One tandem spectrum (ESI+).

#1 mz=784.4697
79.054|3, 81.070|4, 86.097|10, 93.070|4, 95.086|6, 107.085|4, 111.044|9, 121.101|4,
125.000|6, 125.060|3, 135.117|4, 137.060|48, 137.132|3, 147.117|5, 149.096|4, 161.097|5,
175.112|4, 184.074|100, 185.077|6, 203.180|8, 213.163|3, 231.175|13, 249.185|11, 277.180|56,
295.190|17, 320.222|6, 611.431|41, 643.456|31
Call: By mass alone: 111.044 C6H7O2+, 95.086 C7H11+, 86.097 C5H12N+. Eluted at 5.6 min.

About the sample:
Species: Cucumis melo
Instrument: q-exactive
Time: 45 days plant
Material: leaf
Treatment: untreated seeds (control)
Title: Bacterized plants 2 - control and 3610
Repository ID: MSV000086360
